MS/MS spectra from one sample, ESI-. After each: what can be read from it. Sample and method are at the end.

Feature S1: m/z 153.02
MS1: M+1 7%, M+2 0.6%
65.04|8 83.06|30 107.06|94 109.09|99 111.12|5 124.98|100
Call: Ion formula probably C7H5O4-. Elutes at 15.8 min. CE 35.

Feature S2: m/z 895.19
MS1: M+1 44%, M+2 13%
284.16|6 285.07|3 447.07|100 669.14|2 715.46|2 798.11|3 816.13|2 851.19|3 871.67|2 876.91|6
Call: [2M-H]- of C21H20O11; a weak lead is Kaempferol-3-O-glucoside, O=c1c(OC2OC(CO)C(O)C(O)C2O)c(-c2ccc(O)cc2)oc2cc(O)cc(O)c12 or something close to it. Class: Flavonoids. Another ion of the same compound would help confirm this. Confidence 0.57. Elutes at 23.8 min. CE 35.

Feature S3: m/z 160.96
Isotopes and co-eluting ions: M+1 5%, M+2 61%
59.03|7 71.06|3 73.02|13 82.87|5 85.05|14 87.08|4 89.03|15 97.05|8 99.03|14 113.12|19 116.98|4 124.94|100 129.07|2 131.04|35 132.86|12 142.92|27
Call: Ion formula probably C6H3Cl2O-. May be an in-source fragment. Elutes at 24.6 min. CE 35.

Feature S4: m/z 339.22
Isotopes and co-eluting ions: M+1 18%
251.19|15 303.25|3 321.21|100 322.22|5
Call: Ion formula probably C19H31O5-. Confidence 0.64. Elutes at 24.8 min. CE 35.

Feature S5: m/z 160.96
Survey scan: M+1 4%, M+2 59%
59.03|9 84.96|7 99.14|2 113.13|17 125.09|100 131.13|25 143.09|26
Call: Ion formula probably C6H3Cl2O-. This scan alone may not settle the call. Elutes at 25.2 min. CE 35.

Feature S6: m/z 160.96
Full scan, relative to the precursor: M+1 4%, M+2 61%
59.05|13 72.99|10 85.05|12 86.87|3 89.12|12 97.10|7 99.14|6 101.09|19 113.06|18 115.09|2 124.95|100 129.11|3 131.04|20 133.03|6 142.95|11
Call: Ion formula probably C6H3Cl2O-. May be an in-source fragment. Elutes at 25.6 min. CE 35.

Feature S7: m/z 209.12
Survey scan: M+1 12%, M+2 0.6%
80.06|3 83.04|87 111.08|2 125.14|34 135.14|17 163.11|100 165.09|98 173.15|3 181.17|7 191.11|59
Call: Ion formula probably C12H17O3-. Confidence 0.63. Elutes at 27.3 min. CE 35.

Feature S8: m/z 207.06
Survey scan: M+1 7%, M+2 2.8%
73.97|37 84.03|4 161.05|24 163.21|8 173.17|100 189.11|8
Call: Ion formula probably C10H11N2OS-. May be an in-source fragment. Elutes at 28.8 min. CE 35.

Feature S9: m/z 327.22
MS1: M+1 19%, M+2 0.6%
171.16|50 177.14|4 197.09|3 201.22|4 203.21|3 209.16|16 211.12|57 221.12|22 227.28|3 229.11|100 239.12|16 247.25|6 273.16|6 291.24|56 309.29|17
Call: Ion formula probably C18H31O5-. This scan alone may not settle the call. Elutes at 30.0 min. CE 35.

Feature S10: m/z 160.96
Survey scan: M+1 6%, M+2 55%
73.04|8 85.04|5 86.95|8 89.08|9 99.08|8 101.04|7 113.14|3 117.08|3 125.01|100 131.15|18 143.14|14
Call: Ion formula probably C6H3Cl2O-. May be an in-source fragment. Elutes at 31.0 min. CE 35.

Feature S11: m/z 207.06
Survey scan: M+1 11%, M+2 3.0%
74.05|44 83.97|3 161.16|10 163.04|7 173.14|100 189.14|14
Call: Ion formula probably C10H11N2OS-. May be an in-source fragment. Elutes at 32.2 min. CE 35.

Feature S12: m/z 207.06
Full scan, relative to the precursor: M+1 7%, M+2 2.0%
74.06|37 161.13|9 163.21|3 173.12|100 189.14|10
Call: Ion formula probably C10H11N2OS-. May be an in-source fragment. Elutes at 33.4 min. CE 35.

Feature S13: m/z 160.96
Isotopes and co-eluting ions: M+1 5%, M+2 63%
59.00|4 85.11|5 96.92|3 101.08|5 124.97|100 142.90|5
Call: Likely inorganic or metal-containing ion. Confidence 0.65. Elutes at 34.6 min. CE 35.

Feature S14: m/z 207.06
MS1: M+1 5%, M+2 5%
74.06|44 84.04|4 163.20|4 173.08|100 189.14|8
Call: Ion formula probably C10H11N2OS-. May be an in-source fragment. Elutes at 34.7 min. CE 35.

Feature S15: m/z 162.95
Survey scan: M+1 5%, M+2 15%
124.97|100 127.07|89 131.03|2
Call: Ion formula probably C6H3Cl2O-. The selected precursor is its M+2 isotope peak. Elutes at 35.6 min. CE 35.

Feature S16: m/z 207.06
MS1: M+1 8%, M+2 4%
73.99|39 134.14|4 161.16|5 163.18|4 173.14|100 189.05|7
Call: Ion formula probably C10H11N2OS-. May be an in-source fragment. Elutes at 35.8 min. CE 35.

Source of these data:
Listed for the study as a whole: Jatropha curcas, blank sample
MS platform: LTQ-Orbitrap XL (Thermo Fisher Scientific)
Run details: organism: Jatropha curcas; isolate: KDRI2022_SE15_JC0001; tissue: fruit; dev stage: stage 1 (female flower-buds)
Title: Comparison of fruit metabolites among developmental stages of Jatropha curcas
